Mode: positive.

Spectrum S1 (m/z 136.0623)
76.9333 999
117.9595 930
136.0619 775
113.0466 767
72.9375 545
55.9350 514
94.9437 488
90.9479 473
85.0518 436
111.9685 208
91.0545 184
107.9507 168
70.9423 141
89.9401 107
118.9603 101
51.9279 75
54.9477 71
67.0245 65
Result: Ion formula probably C5H6N5+. This spectrum alone may not be enough to confirm it. Retention time: 0.1 min.

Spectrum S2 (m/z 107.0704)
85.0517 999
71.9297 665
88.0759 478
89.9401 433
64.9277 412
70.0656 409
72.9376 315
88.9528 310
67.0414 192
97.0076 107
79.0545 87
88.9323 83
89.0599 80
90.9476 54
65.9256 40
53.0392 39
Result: Small ions: 89.0599 C4H9O2+, 70.0656 C4H8N+. Commonly read as 70.0656 (proline immonium), though other structures fit. No formula scored well. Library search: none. Retention time: 0.1 min.

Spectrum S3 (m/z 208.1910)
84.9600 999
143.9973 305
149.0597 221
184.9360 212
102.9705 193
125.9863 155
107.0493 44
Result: Ion formula probably C10H26NO3+. This spectrum alone may not be enough to confirm it. Some main peaks are unassigned, so the spectrum may be mixed. Retention time: 0.3 min.

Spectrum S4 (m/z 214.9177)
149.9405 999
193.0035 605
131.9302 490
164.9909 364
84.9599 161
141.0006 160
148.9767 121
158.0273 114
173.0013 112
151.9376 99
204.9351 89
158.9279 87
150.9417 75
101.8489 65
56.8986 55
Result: Likely inorganic or metal-containing ion. Retention time: 0.6 min.

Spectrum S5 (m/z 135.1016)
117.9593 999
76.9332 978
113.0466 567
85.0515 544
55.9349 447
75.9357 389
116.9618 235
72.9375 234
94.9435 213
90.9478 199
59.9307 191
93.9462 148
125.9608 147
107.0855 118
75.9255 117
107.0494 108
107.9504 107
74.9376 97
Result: Ion formula probably C6H15O3+. This spectrum alone may not be enough to confirm it. Some main peaks are unassigned, so the spectrum may be mixed. Retention time: 0.8 min.

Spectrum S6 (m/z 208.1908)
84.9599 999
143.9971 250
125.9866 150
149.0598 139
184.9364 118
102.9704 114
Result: Ion formula probably C10H26NO3+. This spectrum alone may not be enough to confirm it. Some main peaks are unassigned, so the spectrum may be mixed. Retention time: 0.9 min.

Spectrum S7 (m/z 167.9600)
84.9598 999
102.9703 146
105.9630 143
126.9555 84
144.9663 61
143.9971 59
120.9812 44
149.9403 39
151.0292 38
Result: Likely inorganic or metal-containing ion. Retention time: 1.0 min.

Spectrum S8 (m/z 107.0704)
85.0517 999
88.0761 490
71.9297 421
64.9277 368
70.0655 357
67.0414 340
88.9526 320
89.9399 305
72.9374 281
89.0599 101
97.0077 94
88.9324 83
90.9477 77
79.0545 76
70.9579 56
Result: Mass differences fit H2O to 89.0599. Small ions: 89.0599 C4H9O2+, 70.0655 C4H8N+. Commonly read as 70.0655 (proline immonium), though other structures fit. No formula scored well. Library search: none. Retention time: 1.1 min.

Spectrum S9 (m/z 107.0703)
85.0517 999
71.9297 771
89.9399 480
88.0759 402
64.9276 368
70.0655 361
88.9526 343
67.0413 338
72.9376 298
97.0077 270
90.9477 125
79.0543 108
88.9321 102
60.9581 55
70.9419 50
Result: Small ions: 70.0655 C4H8N+. Commonly read as 70.0655 (proline immonium), though other structures fit. No formula scored well. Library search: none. Retention time: 1.6 min.

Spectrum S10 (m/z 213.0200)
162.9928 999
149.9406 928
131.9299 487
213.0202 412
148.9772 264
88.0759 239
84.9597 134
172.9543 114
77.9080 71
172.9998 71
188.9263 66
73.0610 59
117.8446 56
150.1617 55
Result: Likely inorganic or metal-containing ion. Retention time: 1.7 min.

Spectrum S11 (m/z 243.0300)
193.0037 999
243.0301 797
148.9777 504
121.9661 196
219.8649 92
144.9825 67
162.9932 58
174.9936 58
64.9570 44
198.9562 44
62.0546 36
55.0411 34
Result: Likely metal adduct ion. Retention time: 1.8 min.

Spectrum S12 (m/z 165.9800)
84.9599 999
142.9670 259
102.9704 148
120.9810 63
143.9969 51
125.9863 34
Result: Likely inorganic or metal-containing ion. Retention time: 1.8 min.

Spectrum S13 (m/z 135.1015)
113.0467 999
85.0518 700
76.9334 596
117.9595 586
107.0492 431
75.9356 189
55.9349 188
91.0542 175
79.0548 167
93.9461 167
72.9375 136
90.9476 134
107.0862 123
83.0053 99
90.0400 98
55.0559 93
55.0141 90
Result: Ion formula probably C6H15O3+. This spectrum alone may not be enough to confirm it. Some main peaks are unassigned, so the spectrum may be mixed. Retention time: 1.8 min.

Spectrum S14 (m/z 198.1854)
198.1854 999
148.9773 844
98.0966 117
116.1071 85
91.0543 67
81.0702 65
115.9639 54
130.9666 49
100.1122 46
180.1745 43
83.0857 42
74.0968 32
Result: Ion formula probably C12H24NO+. This spectrum alone may not be enough to confirm it. Retention time: 1.9 min.

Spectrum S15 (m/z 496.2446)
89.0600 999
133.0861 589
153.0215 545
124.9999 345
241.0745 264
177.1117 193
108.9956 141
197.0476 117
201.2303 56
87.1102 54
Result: Small ions: 133.0861 C6H13O3+, 89.0600 C4H9O2+. Commonly read as 133.0861 (polyethylene glycol unit), 89.0600 (polyethylene glycol unit), though other structures fit. Candidate ion formulas, none certain: C22H39N3NaO6S+ 0.17. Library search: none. Retention time: 1.9 min.

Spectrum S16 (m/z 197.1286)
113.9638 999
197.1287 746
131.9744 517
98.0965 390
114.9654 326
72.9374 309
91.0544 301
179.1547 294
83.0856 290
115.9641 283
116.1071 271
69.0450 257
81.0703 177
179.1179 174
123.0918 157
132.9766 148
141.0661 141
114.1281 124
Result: Mass differences fit H2O to 179.1179, C4H8 to 141.0661. Assigned ions: 98.0965 C6H12N+, 91.0544 C7H7+, 83.0856 C6H11+. Ion formula probably C10H17N2O2+. Retention time: 1.9 min.

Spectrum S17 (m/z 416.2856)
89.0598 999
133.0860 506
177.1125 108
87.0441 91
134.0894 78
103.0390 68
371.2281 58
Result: Fragments: 133.0860 C6H13O3+, 89.0598 C4H9O2+. C18H42NO9+; most likely C18H38O9 as [M+NH4]+. No structure assigned. Retention time: 1.9 min.
Structure candidates for C18H38O9 [M+NH4]+, most likely first: 3,6,9,12,15,18,21,24-octaoxahexacosan-1-ol, CCOCCOCCOCCOCCOCCOCCOCCOCCO: 0.41; other: 0.59

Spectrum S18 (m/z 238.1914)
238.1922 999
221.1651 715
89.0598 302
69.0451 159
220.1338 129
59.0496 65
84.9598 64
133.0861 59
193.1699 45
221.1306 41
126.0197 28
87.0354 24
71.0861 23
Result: Mass differences fit NH3 to 221.1651. Fragment formulas: 221.1651 C13H21N2O+, 193.1699 C12H21N2+, 69.0451 C3H5N2+, 59.0496 C3H7O+. Ion formula probably C13H24N3O+. Retention time: 1.9 min.

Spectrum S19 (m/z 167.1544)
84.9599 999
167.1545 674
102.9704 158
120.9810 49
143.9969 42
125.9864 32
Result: Ion formula probably C10H19N2+. Another ion of the same compound would help confirm this. Some main peaks are unassigned, so the spectrum may be mixed. Retention time: 1.9 min.

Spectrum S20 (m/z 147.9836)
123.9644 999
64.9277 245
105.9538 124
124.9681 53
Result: Likely inorganic or metal-containing ion. Retention time: 2.0 min.

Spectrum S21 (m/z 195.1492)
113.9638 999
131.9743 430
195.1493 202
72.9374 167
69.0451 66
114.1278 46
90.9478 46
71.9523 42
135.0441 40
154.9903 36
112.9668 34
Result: Fragment formulas: 114.1278 C7H16N+, 69.0451 C3H5N2+. Ion formula probably C11H19N2O+. Some main peaks are unassigned, so the spectrum may be mixed. Retention time: 2.0 min.

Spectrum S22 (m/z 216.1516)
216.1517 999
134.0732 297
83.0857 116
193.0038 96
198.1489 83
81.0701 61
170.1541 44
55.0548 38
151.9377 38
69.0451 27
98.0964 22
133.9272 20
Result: C12H23ClN+; most likely C12H22ClN as [M+H]+. No structure assigned. This spectrum alone may not be enough to confirm it. Retention time: 2.0 min.
Structure candidates for C12H22ClN [M+H]+, most likely first: 2-chloro-N-cyclohexylcyclohexan-1-amine, ClC1CCCCC1NC1CCCCC1: 0.26; 4-chloro-N-cyclohexylcyclohexan-1-amine, ClC1CCC(NC2CCCCC2)CC1: 0.04; N-[(3-chlorocyclopentyl)methyl]cyclohexanamine, ClC1CCC(CNC2CCCCC2)C1: 0.04; N-[(2-chlorocyclopentyl)methyl]cyclohexanamine, ClC1CCCC1CNC1CCCCC1: 0.03; other: 0.63

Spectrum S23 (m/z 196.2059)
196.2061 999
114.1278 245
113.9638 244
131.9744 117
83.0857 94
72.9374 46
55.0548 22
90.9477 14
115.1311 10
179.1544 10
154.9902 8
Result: Assigned ions: 114.1278 C7H16N+, 83.0857 C6H11+, 55.0548 C4H7+. Likely N,N-Dicyclohexylmethylamine, CN(C1CCCCC1)C1CCCCC1 (C13H25N, [M+H]+). Retention time: 2.0 min.

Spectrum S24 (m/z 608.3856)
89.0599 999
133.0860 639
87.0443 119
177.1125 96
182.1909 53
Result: Main product ions: 133.0860 C6H13O3+, 89.0599 C4H9O2+. [M+NH4]+ of C26H54O14; best candidate, uncertain: HO-PEG13-OH, OCCOCCOCCOCCOCCOCCOCCOCCOCCOCCOCCOCCOCCO. Class: Organooxygen compounds. Retention time: 2.0 min.
Structure candidates for C26H54O14 [M+NH4]+, most likely first: HO-PEG13-OH, OCCOCCOCCOCCOCCOCCOCCOCCOCCOCCOCCOCCOCCO: 0.65; other: 0.35

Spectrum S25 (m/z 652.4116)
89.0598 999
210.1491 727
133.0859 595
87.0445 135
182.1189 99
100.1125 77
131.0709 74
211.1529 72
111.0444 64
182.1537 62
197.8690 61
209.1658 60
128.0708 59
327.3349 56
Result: Fragments: 210.1491 C12H20NO2+, 133.0859 C6H13O3+, 89.0598 C4H9O2+, 87.0445 C4H7O2+. Ion formula probably C28H62NO15+. Class: Organooxygen compounds. Retention time: 2.0 min.

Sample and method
Instrument: Q Exactive
Run type: blank
Study: ONR Primary - Rat - fecal
Tags: ONR, Stool, metabolomics, sleep, GNPS
Repository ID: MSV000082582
